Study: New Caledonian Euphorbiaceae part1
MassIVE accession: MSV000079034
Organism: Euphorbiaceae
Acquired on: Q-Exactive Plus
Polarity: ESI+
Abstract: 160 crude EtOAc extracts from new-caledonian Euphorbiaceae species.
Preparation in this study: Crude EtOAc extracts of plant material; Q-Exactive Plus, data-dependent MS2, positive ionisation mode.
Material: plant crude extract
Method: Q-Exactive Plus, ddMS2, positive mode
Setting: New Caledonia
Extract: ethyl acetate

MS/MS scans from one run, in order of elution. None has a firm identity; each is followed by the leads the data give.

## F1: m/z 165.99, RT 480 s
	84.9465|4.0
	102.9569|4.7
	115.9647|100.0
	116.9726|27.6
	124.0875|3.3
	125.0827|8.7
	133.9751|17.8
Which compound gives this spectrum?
Likely inorganic or metal-containing ion. (p = 0.80)

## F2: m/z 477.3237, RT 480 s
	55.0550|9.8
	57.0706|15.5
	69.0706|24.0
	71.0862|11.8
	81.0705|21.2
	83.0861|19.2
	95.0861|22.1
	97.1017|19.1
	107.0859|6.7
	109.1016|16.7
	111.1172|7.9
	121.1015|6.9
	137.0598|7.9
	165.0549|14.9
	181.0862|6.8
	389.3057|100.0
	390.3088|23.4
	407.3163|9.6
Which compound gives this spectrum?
Fragments with one fitting formula: 111.1172 C8H15+, 109.1016 C8H13+, 107.0859 C8H11+, 97.1017 C7H13+, 95.0861 C7H11+, 83.0861 C6H11+, 81.0705 C6H9+, 71.0862 C5H11+, 69.0706 C5H9+, 57.0706 C4H9+, 55.0550 C4H7+.

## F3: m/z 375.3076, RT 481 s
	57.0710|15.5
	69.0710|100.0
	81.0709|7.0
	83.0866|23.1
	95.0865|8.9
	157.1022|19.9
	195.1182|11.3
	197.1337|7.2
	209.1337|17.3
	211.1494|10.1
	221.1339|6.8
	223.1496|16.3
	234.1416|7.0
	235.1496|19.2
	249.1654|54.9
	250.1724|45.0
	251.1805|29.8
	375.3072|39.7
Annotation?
Fragments with one fitting formula: 157.1022 C12H13+, 95.0865 C7H11+, 83.0866 C6H11+, 81.0709 C6H9+.

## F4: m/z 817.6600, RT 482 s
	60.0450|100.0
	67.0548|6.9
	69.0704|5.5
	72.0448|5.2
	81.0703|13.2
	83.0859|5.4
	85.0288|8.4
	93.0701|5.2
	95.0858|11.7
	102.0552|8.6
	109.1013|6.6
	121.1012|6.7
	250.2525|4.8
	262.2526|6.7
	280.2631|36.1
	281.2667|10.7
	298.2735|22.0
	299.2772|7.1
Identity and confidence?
A weak lead: HexCer 40:1;O4, C46H89NO10, [M+H]+. What was isolated is the M+1 isotope of that ion. (p = 0.63)

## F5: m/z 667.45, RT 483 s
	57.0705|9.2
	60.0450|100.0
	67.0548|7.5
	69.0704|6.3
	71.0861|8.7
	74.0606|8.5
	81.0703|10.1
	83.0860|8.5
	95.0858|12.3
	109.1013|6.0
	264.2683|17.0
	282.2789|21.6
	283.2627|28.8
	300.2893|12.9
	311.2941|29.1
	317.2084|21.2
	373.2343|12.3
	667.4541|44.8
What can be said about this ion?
Fragments with one fitting formula: 109.1013 C8H13+, 95.0858 C7H11+, 83.0860 C6H11+, 81.0703 C6H9+, 74.0606 C3H8NO+, 71.0861 C5H11+, 69.0704 C5H9+, 67.0548 C5H7+, 60.0450 C2H6NO+, 57.0705 C4H9+.

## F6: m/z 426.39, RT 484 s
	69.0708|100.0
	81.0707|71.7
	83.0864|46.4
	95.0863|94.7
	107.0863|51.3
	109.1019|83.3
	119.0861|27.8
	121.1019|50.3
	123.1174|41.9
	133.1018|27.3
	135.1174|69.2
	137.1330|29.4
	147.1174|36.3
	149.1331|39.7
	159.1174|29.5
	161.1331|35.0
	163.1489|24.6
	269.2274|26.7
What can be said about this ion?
Fragments with one fitting formula: 163.1489 C12H19+, 149.1331 C11H17+, 137.1330 C10H17+, 119.0861 C9H11+, 109.1019 C8H13+, 107.0863 C8H11+, 95.0863 C7H11+, 83.0864 C6H11+, 81.0707 C6H9+, 69.0708 C5H9+.

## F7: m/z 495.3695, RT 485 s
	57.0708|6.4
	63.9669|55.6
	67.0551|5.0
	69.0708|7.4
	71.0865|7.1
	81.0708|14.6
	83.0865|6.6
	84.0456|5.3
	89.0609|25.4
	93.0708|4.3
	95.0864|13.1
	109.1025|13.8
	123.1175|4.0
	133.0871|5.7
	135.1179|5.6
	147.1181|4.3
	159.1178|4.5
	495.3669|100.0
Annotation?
Fragments with one fitting formula: 95.0864 C7H11+, 93.0708 C7H9+, 83.0865 C6H11+, 81.0708 C6H9+, 71.0865 C5H11+, 69.0708 C5H9+, 67.0551 C5H7+, 57.0708 C4H9+.

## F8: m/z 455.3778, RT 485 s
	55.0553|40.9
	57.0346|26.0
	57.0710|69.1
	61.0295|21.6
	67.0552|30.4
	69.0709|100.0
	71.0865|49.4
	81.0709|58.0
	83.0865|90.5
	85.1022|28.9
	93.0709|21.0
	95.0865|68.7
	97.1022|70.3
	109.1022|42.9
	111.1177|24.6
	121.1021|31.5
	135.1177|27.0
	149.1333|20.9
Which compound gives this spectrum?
Fragments with one fitting formula: 149.1333 C11H17+, 111.1177 C8H15+, 109.1022 C8H13+, 97.1022 C7H13+, 95.0865 C7H11+, 93.0709 C7H9+, 85.1022 C6H13+, 83.0865 C6H11+, 81.0709 C6H9+, 71.0865 C5H11+, 69.0709 C5H9+, 67.0552 C5H7+.

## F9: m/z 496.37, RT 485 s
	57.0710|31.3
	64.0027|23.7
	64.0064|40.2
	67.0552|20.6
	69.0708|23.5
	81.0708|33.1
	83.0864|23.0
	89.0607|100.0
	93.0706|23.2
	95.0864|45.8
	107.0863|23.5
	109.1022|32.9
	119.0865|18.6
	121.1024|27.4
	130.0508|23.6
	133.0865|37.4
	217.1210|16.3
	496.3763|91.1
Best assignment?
Fragments with one fitting formula: 130.0508 C5H8NO3+, 119.0865 C9H11+, 109.1022 C8H13+, 107.0863 C8H11+, 95.0864 C7H11+, 93.0706 C7H9+, 89.0607 C4H9O2+, 83.0864 C6H11+, 81.0708 C6H9+, 69.0708 C5H9+, 67.0552 C5H7+.

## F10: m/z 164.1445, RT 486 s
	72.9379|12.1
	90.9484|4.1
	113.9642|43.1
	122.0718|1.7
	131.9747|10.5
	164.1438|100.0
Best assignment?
Likely inorganic or metal-containing ion. (p = 0.80)

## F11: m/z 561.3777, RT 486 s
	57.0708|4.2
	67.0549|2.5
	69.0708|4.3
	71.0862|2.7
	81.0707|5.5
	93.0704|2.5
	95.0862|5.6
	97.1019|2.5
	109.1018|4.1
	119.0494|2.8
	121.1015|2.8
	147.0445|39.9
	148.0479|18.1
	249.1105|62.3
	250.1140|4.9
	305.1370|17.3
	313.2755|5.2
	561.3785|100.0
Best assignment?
Fragments with one fitting formula: 109.1018 C8H13+, 95.0862 C7H11+, 81.0707 C6H9+, 69.0708 C5H9+, 57.0708 C4H9+.

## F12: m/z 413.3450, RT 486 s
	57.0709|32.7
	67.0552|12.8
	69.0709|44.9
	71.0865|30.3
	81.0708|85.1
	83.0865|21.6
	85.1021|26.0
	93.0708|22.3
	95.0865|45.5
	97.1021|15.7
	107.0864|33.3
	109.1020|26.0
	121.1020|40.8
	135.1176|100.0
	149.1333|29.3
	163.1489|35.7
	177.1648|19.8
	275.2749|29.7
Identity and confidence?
Fragments with one fitting formula: 163.1489 C12H19+, 149.1333 C11H17+, 109.1020 C8H13+, 107.0864 C8H11+, 97.1021 C7H13+, 95.0865 C7H11+, 93.0708 C7H9+, 85.1021 C6H13+, 83.0865 C6H11+, 81.0708 C6H9+, 71.0865 C5H11+, 69.0709 C5H9+, 67.0552 C5H7+.

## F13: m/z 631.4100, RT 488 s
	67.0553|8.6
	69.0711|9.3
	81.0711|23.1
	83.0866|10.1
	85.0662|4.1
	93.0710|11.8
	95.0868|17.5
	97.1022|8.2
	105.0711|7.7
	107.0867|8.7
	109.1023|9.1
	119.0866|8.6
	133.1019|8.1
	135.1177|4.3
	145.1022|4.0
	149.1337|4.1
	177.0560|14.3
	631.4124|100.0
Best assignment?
Fragments with one fitting formula: 149.1337 C11H17+, 119.0866 C9H11+, 107.0867 C8H11+, 97.1022 C7H13+, 83.0866 C6H11+.

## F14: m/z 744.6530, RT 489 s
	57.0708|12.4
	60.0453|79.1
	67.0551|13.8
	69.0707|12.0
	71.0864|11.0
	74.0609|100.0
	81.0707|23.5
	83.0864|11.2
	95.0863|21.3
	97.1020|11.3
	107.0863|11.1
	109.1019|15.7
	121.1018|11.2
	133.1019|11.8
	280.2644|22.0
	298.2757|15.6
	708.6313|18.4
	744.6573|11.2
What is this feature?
Fragments with one fitting formula: 109.1019 C8H13+, 107.0863 C8H11+, 97.1020 C7H13+, 95.0863 C7H11+, 83.0864 C6H11+, 81.0707 C6H9+, 74.0609 C3H8NO+, 71.0864 C5H11+, 69.0707 C5H9+, 67.0551 C5H7+, 60.0453 C2H6NO+, 57.0708 C4H9+.

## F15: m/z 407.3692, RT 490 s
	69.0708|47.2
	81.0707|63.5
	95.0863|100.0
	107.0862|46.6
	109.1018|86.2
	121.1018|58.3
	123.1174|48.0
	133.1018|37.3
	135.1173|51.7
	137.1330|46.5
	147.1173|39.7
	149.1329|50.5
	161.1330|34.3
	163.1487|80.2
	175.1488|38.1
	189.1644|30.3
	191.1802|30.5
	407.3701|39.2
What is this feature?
Fragments with one fitting formula: 163.1487 C12H19+, 149.1329 C11H17+, 137.1330 C10H17+, 109.1018 C8H13+, 107.0862 C8H11+, 95.0863 C7H11+, 81.0707 C6H9+, 69.0708 C5H9+.

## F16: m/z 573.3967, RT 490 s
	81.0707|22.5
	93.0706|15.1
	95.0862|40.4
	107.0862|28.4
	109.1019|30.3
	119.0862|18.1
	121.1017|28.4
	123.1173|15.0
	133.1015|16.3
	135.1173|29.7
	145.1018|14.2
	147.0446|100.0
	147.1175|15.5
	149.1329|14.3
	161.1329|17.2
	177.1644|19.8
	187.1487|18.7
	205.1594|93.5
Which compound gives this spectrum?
Fragments with one fitting formula: 149.1329 C11H17+, 119.0862 C9H11+, 109.1019 C8H13+, 107.0862 C8H11+, 95.0862 C7H11+, 93.0706 C7H9+, 81.0707 C6H9+.

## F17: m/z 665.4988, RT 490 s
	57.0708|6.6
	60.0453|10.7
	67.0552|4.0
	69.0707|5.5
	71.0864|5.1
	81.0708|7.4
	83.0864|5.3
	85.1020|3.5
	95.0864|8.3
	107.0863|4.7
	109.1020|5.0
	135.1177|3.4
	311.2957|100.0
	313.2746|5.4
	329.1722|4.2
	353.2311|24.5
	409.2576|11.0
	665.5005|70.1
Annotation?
Fragments with one fitting formula: 95.0864 C7H11+, 83.0864 C6H11+, 81.0708 C6H9+, 71.0864 C5H11+, 69.0707 C5H9+, 60.0453 C2H6NO+, 57.0708 C4H9+.

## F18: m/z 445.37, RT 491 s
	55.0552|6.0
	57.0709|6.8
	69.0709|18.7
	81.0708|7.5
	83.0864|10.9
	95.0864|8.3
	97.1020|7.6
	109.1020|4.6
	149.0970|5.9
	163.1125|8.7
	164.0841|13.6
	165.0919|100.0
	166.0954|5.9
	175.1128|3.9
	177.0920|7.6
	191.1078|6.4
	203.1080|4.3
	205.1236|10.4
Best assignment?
Fragments with one fitting formula: 163.1125 C11H15O+, 149.0970 C10H13O+, 97.1020 C7H13+, 95.0864 C7H11+, 83.0864 C6H11+, 81.0708 C6H9+, 69.0709 C5H9+, 57.0709 C4H9+, 55.0552 C4H7+.

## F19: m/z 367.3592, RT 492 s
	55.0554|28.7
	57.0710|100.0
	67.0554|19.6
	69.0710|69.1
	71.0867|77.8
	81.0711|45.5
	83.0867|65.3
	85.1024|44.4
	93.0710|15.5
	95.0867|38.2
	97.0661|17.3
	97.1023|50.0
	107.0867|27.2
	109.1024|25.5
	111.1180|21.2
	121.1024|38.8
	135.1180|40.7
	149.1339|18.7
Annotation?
Fragments with one fitting formula: 111.1180 C8H15+, 107.0867 C8H11+, 93.0710 C7H9+.

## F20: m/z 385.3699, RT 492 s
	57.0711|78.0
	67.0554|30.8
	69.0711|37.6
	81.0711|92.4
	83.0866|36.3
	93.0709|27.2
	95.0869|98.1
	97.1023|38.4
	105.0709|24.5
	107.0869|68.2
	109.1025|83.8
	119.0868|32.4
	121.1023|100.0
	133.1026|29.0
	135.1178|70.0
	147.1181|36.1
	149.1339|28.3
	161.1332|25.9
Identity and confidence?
Fragments with one fitting formula: 105.0709 C8H9+, 97.1023 C7H13+, 93.0709 C7H9+, 83.0866 C6H11+.

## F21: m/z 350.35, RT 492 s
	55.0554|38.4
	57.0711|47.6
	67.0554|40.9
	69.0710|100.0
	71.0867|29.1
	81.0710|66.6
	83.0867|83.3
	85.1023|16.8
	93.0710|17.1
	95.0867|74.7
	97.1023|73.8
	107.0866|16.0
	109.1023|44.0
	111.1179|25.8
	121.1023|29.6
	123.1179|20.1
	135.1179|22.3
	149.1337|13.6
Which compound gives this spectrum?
Probably FA 24:1, C24H46O2, as [M+H-H2O]+. What was isolated is the M+1 isotope of that ion. (p = 0.78)

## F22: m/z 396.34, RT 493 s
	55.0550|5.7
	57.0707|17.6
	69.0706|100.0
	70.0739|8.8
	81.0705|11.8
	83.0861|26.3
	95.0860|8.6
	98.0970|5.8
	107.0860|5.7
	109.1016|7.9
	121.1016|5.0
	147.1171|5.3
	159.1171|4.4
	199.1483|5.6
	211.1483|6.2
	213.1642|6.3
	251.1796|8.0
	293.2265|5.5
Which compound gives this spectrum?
Fragments with one fitting formula: 109.1016 C8H13+, 107.0860 C8H11+, 98.0970 C6H12N+, 95.0860 C7H11+, 83.0861 C6H11+, 81.0705 C6H9+, 69.0706 C5H9+, 57.0707 C4H9+, 55.0550 C4H7+.

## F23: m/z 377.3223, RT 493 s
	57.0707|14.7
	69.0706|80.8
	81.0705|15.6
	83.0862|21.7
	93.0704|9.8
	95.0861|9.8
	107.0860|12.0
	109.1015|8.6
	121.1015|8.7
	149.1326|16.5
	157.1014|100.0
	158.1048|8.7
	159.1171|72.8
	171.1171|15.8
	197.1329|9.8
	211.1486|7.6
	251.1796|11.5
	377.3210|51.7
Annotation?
Fragments with one fitting formula: 171.1171 C13H15+, 157.1014 C12H13+, 149.1326 C11H17+, 109.1015 C8H13+, 107.0860 C8H11+, 95.0861 C7H11+, 93.0704 C7H9+, 83.0862 C6H11+, 81.0705 C6H9+, 69.0706 C5H9+, 57.0707 C4H9+.

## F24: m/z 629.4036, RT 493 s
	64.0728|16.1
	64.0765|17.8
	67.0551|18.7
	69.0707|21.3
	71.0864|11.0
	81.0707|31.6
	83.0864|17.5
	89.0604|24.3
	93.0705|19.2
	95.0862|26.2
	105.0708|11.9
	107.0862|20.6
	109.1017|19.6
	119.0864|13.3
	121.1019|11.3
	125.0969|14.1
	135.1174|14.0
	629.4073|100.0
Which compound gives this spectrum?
Fragments with one fitting formula: 125.0969 C8H13O+, 119.0864 C9H11+, 109.1017 C8H13+, 107.0862 C8H11+, 105.0708 C8H9+, 95.0862 C7H11+, 93.0705 C7H9+, 89.0604 C4H9O2+, 83.0864 C6H11+, 81.0707 C6H9+, 71.0864 C5H11+, 69.0707 C5H9+, 67.0551 C5H7+.

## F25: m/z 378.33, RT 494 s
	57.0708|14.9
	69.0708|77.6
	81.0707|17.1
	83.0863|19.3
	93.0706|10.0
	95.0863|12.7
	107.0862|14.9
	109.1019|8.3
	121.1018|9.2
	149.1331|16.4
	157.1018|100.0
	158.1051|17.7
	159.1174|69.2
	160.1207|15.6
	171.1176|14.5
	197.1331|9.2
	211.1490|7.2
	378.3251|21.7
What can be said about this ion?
Fragments with one fitting formula: 171.1176 C13H15+, 157.1018 C12H13+, 149.1331 C11H17+, 109.1019 C8H13+, 107.0862 C8H11+, 95.0863 C7H11+, 93.0706 C7H9+, 83.0863 C6H11+, 81.0707 C6H9+, 69.0708 C5H9+, 57.0708 C4H9+.
